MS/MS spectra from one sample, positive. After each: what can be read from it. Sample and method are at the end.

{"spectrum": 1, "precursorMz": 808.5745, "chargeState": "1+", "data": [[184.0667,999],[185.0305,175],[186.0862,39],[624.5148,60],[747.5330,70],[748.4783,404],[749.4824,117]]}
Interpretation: Tentative composition C46H81NO8P+. The selected precursor is its M+2 isotope peak. RT 17.8 min.

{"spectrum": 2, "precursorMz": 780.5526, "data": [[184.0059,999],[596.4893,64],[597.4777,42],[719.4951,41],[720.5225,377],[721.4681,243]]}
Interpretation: Tentative composition C44H79NO8P+. RT 17.8 min.

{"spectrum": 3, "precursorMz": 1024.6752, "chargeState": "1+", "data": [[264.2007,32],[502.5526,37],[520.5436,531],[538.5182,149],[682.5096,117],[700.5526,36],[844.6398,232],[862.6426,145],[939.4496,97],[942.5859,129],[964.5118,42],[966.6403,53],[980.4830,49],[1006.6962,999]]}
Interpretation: Tentative composition C52H98NO18+. Some main peaks are unassigned, so the spectrum may be mixed. RT 17.8 min.

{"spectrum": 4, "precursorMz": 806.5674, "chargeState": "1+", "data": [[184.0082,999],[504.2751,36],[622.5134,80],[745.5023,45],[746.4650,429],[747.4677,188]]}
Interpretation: Tentative composition C46H81NO8P+. RT 18.0 min.

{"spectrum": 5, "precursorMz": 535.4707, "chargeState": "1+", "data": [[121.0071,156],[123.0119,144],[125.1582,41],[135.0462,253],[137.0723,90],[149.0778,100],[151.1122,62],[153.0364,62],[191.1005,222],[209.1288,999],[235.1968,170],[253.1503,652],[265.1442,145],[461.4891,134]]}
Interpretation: The ion is C34H63O4+. This scan alone may not settle the call. Some main peaks are unassigned, so the spectrum may be mixed. RT 18.1 min.

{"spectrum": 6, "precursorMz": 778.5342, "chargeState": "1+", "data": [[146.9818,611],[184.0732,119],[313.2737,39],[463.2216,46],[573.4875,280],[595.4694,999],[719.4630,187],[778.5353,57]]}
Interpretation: Tentative composition C42H78NNaO8P+. (p = 0.51). RT 18.1 min.
Peaks:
  146.9818 = C2H5NaO4P+
  463.2216 = C23H37NaO6P+
  573.4875 = C37H65O4+
  719.4630 = C39H69NaO8P+ (C3H9N lost)
  778.5353 = C42H78NNaO8P+ (precursor)

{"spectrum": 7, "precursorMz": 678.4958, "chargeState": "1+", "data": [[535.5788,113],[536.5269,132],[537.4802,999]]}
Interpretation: Tentative composition C36H71NO8P+. The selected precursor is its M+2 isotope peak. (p = 0.67). RT 18.1 min.

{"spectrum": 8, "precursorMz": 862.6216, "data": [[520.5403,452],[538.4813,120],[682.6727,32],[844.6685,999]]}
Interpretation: The ion is C46H88NO13+. This scan alone may not settle the call. Some main peaks are unassigned, so the spectrum may be mixed. RT 18.4 min.

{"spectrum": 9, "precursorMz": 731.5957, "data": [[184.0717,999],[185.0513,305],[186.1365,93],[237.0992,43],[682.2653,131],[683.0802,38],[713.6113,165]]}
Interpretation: Tentative composition C41H82N2O6P+. The selected precursor is its M+2 isotope peak. RT 18.7 min.

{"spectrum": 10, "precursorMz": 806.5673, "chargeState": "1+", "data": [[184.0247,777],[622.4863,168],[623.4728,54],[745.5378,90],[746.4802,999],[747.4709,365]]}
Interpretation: Tentative composition C46H81NO8P+. Some main peaks are unassigned, so the spectrum may be mixed. RT 18.7 min.

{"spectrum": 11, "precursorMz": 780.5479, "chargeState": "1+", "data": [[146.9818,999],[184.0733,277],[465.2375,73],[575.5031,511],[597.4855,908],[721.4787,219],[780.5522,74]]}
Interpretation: Ion C42H80NNaO8P+, likely [M+Na]+ of C42H80NO8P; structure open. Class: Glycerophospholipids. (p = 0.83). RT 19.2 min.
Peaks:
  146.9818 = C2H5NaO4P+
  465.2375 = C23H39NaO6P+
  575.5031 = C37H67O4+
  721.4787 = C39H71NaO8P+ (C3H9N lost)
  780.5522 = C42H80NNaO8P+ (precursor)

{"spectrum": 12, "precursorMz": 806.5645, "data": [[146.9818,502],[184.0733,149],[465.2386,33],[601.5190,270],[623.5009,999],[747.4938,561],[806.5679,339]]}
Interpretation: Probably PC 36:3, C44H82NO8P, as [M+Na]+. (p = 0.84). RT 19.3 min.
Peaks:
  146.9818 = C2H5NaO4P+
  601.5190 = C39H69O4+
  747.4938 = C41H73NaO8P+ (C3H9N lost)
  806.5679 = C44H82NNaO8P+ (precursor)

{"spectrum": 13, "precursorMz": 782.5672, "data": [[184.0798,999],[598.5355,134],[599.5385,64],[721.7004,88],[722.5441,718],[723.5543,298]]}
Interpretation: Tentative composition C44H81NO8P+. This scan alone may not settle the call. RT 19.3 min.

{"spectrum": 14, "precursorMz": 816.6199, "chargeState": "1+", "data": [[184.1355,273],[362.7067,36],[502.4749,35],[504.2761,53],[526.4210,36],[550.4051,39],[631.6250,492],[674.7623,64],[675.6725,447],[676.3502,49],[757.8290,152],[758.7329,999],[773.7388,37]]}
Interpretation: Tentative composition C44H87N3O8P+. Another ion of the same compound would help confirm this. Some main peaks are unassigned, so the spectrum may be mixed. RT 19.3 min.

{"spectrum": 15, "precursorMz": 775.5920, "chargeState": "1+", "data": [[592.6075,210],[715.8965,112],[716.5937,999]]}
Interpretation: Probably PC 34:2, C42H80NO8P, as [M+NH4]+. This scan alone may not settle the call. (p = 0.73). RT 19.5 min.
Peaks:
  716.5937 = C41H83NO6P+ (CHNO2 lost)

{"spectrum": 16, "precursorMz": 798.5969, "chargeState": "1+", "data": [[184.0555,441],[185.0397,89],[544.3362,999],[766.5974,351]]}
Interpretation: Tentative composition C45H85NO8P+. This scan alone may not settle the call. RT 19.5 min.

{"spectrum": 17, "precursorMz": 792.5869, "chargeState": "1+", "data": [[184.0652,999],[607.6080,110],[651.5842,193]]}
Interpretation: Tentatively the lipid PC 38:4 (C46H84NO8P, [M+H-H2O]+). This scan alone may not settle the call. (p = 0.65). RT 19.6 min.
Peaks:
  651.5842 = C41H80O3P+

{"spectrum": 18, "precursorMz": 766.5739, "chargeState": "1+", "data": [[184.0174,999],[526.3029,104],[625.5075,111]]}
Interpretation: Tentative composition C44H81NO7P+. RT 19.7 min.

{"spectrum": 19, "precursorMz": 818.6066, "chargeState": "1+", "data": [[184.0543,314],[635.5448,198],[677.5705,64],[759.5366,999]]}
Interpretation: Tentative composition C48H85NO7P+. This scan alone may not settle the call. RT 19.8 min.

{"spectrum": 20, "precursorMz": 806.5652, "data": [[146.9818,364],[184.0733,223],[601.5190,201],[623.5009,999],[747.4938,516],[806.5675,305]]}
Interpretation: Probably PC 36:3, C44H82NO8P, as [M+Na]+. (p = 0.84). RT 19.8 min.
Peaks:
  146.9818 = C2H5NaO4P+
  601.5190 = C39H69O4+
  747.4938 = C41H73NaO8P+ (C3H9N lost)
  806.5675 = C44H82NNaO8P+ (precursor)

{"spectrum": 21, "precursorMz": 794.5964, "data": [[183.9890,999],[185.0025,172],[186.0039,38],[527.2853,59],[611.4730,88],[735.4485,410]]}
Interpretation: Tentative composition C46H83NO7P+. The selected precursor is its M+2 isotope peak. RT 20.0 min.

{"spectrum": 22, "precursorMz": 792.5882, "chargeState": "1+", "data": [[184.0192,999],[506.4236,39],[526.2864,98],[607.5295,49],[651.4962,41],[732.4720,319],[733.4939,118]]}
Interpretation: Tentative composition C46H83NO7P+. This scan alone may not settle the call. Some main peaks are unassigned, so the spectrum may be mixed. RT 20.0 min.

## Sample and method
Organism: Homo sapiens
Instrument: LTQ Velos ETD
Material: blood plasma
Method: LC-MS/MS lipidomics positive mode
Clinical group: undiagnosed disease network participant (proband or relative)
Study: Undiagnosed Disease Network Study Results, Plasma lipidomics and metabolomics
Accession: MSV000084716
